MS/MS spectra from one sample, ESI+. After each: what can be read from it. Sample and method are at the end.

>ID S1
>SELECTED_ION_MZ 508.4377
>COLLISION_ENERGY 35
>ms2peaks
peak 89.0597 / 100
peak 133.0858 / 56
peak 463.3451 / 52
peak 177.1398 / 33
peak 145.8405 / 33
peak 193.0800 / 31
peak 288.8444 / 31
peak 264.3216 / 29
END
Tentative composition C31H58NO4+. A better scan would help confirm this. The spectrum may be mixed. RT = 4.9 min

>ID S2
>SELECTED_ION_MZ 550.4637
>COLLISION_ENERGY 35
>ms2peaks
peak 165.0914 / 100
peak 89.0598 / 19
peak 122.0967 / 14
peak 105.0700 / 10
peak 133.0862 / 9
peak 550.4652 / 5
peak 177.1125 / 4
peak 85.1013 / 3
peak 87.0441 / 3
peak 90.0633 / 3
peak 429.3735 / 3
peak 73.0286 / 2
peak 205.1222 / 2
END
Tentative composition C37H60NO2+. The spectrum may be mixed. RT = 4.9 min.
Annotated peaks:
105.0700 C8H9+
122.0967 C8H12N+
165.0914 C10H13O2+
550.4652 C37H60NO2+ (precursor)

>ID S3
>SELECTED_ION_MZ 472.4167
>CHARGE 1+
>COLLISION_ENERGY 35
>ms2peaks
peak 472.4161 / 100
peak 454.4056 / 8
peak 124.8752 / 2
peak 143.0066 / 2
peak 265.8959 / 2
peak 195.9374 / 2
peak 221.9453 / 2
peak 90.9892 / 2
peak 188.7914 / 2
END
Tentative composition C31H54NO2+. A better scan would help confirm this. RT = 4.9 min

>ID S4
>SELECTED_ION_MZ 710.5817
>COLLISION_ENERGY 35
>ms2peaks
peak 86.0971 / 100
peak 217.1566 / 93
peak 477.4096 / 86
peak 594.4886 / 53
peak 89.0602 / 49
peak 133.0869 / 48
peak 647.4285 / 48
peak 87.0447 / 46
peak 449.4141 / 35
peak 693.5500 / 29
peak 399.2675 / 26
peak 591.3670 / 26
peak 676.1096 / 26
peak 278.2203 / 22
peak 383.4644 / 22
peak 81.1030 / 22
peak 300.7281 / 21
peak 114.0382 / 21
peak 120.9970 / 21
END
By mass alone: 89.0602 C4H9O2+, 87.0447 C4H7O2+, 86.0971 C5H12N+. Possible markers: 89.0602 (polyethylene glycol unit), 86.0971 (leucine or isoleucine immonium). The spectrum may be mixed. RT = 4.9 min

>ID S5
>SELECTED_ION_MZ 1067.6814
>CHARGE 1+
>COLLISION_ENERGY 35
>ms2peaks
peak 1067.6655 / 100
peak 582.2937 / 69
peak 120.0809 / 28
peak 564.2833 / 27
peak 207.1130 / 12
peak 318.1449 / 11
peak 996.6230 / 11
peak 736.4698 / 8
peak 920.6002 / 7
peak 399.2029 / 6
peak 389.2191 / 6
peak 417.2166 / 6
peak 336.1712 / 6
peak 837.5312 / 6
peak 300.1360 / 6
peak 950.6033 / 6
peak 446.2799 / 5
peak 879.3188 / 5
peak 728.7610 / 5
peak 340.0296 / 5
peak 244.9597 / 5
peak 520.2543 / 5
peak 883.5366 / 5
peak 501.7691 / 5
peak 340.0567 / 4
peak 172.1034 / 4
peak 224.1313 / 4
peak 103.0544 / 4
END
By mass alone: 120.0809 C8H10N+, 103.0544 C8H7+. Possible markers: 120.0809 (phenylalanine immonium). RT = 4.9 min

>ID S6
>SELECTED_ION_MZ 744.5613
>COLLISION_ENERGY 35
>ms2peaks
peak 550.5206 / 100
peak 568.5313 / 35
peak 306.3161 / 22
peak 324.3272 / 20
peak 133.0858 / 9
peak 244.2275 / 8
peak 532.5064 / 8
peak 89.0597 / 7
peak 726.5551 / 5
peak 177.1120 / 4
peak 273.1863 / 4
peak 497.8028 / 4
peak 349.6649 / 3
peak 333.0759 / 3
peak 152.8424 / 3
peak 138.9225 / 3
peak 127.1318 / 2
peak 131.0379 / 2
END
Ion C41H78NO10+, likely [M+H]+ of C41H77NO10; structure open. RT = 5.0 min.
Annotated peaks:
244.2275 C14H30NO2+
306.3161 C21H40N+
324.3272 C21H42NO+
550.5206 C35H68NO3+
568.5313 C35H70NO4+
Candidates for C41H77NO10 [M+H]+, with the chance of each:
CCCCCCCCCCCCC(O)C(=O)NC(COC1OC(C(=O)O)C(O)C(O)C1O)C(O)CCCCCCCCCC1CC1CCCCCC, p=50%
not listed, p=50%

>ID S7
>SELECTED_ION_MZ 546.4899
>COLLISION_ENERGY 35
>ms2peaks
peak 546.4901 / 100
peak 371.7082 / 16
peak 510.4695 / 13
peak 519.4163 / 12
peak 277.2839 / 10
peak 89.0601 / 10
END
Tentative composition C35H64NO3+. A better scan would help confirm this. RT = 4.9 min

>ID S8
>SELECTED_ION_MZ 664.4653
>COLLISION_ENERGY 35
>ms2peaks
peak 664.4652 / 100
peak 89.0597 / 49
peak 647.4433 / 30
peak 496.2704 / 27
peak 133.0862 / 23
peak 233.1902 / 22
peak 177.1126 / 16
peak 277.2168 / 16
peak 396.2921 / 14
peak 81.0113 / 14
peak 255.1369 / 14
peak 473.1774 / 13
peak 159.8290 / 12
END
Tentative composition C34H66NO11+. This spectrum alone may not be enough to confirm it. RT = 4.9 min.
Annotated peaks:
89.0597 C4H9O2+
177.1126 C8H17O4+
233.1902 C16H25O+
277.2168 C18H29O2+
664.4652 C34H66NO11+ (precursor)
Candidates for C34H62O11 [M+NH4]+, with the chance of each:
Oxtoxynol-10, CC(C)(C)CC(C)(C)c1ccc(OCCOCCOCCOCCOCCOCCOCCOCCOCCOCCO)cc1, p=15%
CCCCCCCCc1ccc(OCCOCCOCCOCCOCCOCCOCCOCCOCCOCCO)cc1, p=5%
not listed, p=80%

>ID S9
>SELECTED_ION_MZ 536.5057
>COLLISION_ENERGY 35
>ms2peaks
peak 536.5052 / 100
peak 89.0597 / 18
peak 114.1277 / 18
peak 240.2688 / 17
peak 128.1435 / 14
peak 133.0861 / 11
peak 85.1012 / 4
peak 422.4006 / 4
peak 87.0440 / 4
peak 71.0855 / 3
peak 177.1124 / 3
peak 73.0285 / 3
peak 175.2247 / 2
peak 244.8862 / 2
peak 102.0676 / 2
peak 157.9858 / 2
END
Tentative composition C34H66NO3+. This spectrum alone may not be enough to confirm it. The spectrum may be mixed. RT = 4.9 min.
Annotated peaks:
71.0855 C5H11+
73.0285 C3H5O2+
85.1012 C6H13+
87.0440 C4H7O2+
114.1277 C7H16N+
128.1435 C8H18N+
240.2688 C16H34N+
422.4006 C27H52NO2+
536.5052 C34H66NO3+ (precursor)

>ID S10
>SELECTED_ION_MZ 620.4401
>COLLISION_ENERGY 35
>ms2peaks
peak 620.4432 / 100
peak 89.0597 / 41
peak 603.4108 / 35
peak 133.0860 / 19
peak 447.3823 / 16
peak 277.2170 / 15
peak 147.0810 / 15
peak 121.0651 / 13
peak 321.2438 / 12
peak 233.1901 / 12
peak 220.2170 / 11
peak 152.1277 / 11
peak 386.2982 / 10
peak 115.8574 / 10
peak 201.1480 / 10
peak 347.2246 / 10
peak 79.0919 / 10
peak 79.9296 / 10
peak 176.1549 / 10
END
By mass alone: 121.0651 C8H9O+, 89.0597 C4H9O2+. Possible markers: 89.0597 (polyethylene glycol unit). RT = 4.9 min

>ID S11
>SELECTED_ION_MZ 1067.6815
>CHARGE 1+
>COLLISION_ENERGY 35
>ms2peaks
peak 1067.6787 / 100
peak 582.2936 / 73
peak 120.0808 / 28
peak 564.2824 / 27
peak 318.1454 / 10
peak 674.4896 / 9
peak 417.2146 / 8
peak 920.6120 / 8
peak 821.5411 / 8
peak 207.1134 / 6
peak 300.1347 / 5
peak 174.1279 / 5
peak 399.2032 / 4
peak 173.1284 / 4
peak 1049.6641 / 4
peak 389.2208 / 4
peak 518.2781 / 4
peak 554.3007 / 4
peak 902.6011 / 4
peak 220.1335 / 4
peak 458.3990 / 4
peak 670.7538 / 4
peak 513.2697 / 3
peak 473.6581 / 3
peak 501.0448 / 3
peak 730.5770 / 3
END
By mass alone: 174.1279 C12H16N+, 173.1284 C8H17N2O2+, 120.0808 C8H10N+. Possible markers: 120.0808 (phenylalanine immonium). RT = 4.9 min

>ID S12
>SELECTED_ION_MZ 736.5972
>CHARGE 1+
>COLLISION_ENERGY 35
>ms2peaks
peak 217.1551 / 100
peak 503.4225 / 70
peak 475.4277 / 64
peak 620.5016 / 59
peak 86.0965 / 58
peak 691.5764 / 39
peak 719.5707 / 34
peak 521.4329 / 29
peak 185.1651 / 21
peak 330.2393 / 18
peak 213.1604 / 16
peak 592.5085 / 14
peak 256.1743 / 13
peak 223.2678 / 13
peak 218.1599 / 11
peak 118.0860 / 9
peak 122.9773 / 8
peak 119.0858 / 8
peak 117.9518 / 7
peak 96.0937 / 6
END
Tentative composition C39H83N3O7P+. Another ion of the same compound would help confirm this. RT = 5.0 min.
Annotated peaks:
86.0965 C5H12N+
118.0860 C5H12NO2+
119.0858 C9H11+
185.1651 C10H21N2O+
213.1604 C11H21N2O2+
217.1551 C10H21N2O3+
330.2393 C16H32N3O4+
475.4277 C28H60O3P+
503.4225 C29H60O4P+
521.4329 C29H62O5P+
592.5085 C33H71NO5P+
620.5016 C34H71NO6P+
691.5764 C38H80N2O6P+
719.5707 C39H80N2O7P+

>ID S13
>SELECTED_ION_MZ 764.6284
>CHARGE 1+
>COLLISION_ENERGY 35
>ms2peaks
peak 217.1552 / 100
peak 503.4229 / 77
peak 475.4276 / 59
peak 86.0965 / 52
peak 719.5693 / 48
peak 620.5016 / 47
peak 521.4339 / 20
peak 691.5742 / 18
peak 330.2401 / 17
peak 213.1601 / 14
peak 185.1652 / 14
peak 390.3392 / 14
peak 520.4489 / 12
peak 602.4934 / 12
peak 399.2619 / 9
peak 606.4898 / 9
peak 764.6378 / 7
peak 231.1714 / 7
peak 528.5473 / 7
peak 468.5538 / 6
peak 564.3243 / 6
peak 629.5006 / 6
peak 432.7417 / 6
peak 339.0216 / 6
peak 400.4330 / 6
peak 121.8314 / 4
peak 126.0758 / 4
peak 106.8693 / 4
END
Losses from the precursor: C2H7N to 719.5693. By mass alone: 86.0965 C5H12N+. Possible markers: 86.0965 (leucine or isoleucine immonium). RT = 5.0 min

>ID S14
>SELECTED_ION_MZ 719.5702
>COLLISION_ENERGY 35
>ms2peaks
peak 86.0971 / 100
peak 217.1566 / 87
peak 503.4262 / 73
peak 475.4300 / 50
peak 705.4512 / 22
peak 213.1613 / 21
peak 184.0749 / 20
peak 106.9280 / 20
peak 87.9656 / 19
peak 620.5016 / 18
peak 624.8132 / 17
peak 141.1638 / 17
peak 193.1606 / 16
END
Tentative composition C39H80N2O7P+. A better scan would help confirm this. RT = 4.9 min

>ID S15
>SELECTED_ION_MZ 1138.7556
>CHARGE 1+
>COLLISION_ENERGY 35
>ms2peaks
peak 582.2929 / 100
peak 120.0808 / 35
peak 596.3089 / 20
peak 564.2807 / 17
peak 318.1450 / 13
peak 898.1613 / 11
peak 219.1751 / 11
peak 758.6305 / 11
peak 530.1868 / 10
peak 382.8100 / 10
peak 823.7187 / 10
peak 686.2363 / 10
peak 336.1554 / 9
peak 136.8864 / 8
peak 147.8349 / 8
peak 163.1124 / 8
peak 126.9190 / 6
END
By mass alone: 163.1124 C11H15O+, 120.0808 C8H10N+. Possible markers: 120.0808 (phenylalanine immonium). RT = 4.9 min

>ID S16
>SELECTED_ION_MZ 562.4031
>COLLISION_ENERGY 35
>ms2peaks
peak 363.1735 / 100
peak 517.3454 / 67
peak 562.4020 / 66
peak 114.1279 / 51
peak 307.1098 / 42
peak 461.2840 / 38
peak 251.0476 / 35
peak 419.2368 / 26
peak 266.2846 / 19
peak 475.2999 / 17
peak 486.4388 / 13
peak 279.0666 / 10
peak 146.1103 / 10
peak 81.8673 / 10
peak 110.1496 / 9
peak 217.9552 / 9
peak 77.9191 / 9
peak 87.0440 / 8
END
Losses from the precursor: C2H7N to 517.3454. By mass alone: 114.1279 C7H16N+, 87.0440 C4H7O2+. RT = 4.9 min

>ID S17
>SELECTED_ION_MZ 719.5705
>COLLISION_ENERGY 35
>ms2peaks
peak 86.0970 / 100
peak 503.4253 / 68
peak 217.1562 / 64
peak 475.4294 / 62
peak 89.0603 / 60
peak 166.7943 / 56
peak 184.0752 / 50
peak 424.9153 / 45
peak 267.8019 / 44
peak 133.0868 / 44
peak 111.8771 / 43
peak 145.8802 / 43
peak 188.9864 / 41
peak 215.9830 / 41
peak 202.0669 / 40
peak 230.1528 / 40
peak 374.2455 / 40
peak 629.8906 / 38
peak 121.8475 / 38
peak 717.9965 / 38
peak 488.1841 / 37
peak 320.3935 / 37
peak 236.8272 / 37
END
Tentative composition C39H80N2O7P+. A better scan would help confirm this. RT = 5.0 min

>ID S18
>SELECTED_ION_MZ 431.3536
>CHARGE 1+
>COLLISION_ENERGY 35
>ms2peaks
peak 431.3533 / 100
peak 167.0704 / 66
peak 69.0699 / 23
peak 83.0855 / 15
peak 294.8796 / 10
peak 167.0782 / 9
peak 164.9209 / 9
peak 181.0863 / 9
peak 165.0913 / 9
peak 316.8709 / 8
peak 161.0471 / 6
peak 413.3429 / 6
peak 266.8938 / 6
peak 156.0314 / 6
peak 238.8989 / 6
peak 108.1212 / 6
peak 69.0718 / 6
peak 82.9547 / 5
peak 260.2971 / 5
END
Ion formula C28H47O3+; adduct and structure open. A better scan would help confirm this. RT = 5.0 min.
Annotated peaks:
69.0699 C5H9+
83.0855 C6H11+
165.0913 C10H13O2+
167.0704 C9H11O3+
181.0863 C10H13O3+
413.3429 C28H45O2+
431.3533 C28H47O3+ (precursor)
Candidates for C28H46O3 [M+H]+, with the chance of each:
CC(=CCC1=C(O)C(C)=C(C)C(=O)C1=O)CCCC(C)CCCC(C)CCCC(C)C, p=11%
CC1=C(C)C2=C(CCC(C)(CCCC(C)CCCC(C)CCCC(C)C)O2)C(=O)C1=O, p=5%
COC1=C(CC=C(C)CCCC(C)CCCC(C)CCCC(C)C)C(=O)C(C)=CC1=O, p=3%
Cc1c(O)cc2c(c1C=O)OC(C)(CCCC(C)CCCC(C)CCCC(C)C)CC2, p=3%
COC1=CC(=O)C(C)=C(CC=C(C)CCCC(C)CCCC(C)CCCC(C)C)C1=O (in silico), p=3%
not listed, p=75%

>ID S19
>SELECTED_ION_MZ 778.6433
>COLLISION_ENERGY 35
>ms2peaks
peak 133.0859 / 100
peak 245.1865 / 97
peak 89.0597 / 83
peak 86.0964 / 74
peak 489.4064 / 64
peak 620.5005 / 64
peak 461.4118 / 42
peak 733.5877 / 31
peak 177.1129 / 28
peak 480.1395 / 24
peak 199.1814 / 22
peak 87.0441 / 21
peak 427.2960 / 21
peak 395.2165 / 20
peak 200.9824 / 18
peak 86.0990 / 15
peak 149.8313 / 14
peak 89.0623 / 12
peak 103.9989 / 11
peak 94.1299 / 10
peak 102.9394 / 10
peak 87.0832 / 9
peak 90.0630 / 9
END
By mass alone: 89.0597 C4H9O2+, 87.0441 C4H7O2+, 86.0964 C5H12N+. Possible markers: 89.0597 (polyethylene glycol unit), 86.0964 (leucine or isoleucine immonium). The spectrum may be mixed. RT = 4.9 min

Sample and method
Organism or sample type: Homo sapiens
Instrument: Obitrap ID-X Tribrid
Decomposition stage: Skeletonised
Material: tibial bone
Method: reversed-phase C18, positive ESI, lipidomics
Time: 219 days post-mortem
Clinical group: deceased body donor
Data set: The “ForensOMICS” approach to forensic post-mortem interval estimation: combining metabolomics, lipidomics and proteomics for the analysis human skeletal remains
